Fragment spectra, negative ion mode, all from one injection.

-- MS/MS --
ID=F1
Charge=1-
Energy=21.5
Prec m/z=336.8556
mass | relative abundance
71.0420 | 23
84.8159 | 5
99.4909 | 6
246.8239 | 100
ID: Reads as inorganic or metal-containing ion. Estimated probability 0.80. Retention 1645 s.

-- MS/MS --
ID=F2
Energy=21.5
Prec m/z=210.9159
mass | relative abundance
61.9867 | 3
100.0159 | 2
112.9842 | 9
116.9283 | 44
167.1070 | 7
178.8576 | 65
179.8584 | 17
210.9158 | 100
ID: Reads as inorganic or metal-containing ion. Estimated probability 0.80. Retention 1653 s.

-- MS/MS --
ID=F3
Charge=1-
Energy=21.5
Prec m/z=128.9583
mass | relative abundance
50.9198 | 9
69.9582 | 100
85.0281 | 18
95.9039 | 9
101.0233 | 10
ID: Reads as inorganic or metal-containing ion. Estimated probability 0.65. The spectrum may be mixed. Retention 1646 s.

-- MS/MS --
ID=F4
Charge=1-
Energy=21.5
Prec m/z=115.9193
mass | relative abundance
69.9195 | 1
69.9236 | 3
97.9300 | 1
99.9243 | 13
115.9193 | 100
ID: Reads as inorganic or metal-containing ion. A better scan would help confirm this. Estimated probability 0.78. Retention 1640 s.

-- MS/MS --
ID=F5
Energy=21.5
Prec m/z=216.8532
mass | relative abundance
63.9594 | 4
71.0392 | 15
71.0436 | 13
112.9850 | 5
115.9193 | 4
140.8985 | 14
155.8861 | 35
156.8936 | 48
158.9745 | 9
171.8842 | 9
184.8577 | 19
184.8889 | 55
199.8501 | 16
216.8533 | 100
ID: Reads as inorganic or metal-containing ion. Estimated probability 0.80. The spectrum may be mixed. Retention 1640 s.

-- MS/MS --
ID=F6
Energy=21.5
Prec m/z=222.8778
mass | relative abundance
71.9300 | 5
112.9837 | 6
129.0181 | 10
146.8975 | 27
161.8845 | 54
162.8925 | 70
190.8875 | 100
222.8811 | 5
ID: Reads as inorganic or metal-containing ion. Estimated probability 0.80. Retention 1641 s.

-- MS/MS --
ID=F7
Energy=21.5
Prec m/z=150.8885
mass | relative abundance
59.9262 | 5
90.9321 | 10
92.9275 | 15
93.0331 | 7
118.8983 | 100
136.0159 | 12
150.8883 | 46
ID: Reads as inorganic or metal-containing ion. Estimated probability 0.80. Retention 1642 s.

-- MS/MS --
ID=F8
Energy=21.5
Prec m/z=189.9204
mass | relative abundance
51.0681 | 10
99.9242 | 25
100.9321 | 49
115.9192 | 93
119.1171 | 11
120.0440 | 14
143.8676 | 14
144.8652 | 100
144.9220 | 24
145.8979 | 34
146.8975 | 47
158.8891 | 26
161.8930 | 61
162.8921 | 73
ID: Reads as inorganic or metal-containing ion. Estimated probability 0.80. Retention 1640 s.

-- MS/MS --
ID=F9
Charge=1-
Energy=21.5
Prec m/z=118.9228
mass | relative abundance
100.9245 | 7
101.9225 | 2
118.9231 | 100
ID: Reads as inorganic or metal-containing ion. A better scan would help confirm this. Estimated probability 0.78. The spectrum may be mixed. Retention 1652 s.

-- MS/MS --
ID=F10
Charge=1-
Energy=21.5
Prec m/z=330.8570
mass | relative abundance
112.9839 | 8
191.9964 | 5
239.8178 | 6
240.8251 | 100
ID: Reads as inorganic or metal-containing ion. A better scan would help confirm this. Estimated probability 0.78. Retention 1651 s.

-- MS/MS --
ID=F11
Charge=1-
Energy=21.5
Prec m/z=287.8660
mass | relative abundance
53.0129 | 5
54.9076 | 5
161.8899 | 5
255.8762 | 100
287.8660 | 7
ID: Reads as inorganic or metal-containing ion. A better scan would help confirm this. Estimated probability 0.78. Retention 1645 s.

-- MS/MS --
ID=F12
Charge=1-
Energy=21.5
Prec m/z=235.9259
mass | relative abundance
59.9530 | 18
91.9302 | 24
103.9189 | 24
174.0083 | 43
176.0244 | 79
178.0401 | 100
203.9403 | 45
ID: Reads as inorganic or metal-containing ion. A better scan would help confirm this. Estimated probability 0.78. Retention 1645 s.

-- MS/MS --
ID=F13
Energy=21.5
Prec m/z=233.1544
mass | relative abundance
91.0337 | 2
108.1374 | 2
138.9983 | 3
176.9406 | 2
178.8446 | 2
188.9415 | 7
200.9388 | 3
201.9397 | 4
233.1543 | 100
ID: Reads as inorganic or metal-containing ion. A better scan would help confirm this. Estimated probability 0.78. Retention 1643 s.

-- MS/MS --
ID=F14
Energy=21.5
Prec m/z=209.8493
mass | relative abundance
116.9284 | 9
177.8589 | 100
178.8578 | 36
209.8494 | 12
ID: Reads as inorganic or metal-containing ion. A better scan would help confirm this. Estimated probability 0.78. Retention 1649 s.

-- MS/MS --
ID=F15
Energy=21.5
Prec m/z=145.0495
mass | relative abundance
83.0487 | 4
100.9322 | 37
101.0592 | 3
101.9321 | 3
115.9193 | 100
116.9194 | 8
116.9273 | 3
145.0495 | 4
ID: Reads as inorganic or metal-containing ion. Estimated probability 0.80. The spectrum may be mixed. Retention 1640 s.

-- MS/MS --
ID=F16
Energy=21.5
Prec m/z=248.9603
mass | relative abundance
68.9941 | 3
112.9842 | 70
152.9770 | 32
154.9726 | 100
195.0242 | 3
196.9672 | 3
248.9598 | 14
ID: Reads as inorganic or metal-containing ion. Estimated probability 0.80. Retention 1641 s.

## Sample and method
Source: Solanum lycopersicum
Instrument: Thermo Q Exactive Plus Orbitrap
Preparation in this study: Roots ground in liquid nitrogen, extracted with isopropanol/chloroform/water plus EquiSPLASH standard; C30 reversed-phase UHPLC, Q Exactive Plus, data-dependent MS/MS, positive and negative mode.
Material: roots
Method: C30 reversed phase, negative mode
Extract: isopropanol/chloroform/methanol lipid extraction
Treatment: control (no waterlogging)
Strain: Moneymaker
Dataset: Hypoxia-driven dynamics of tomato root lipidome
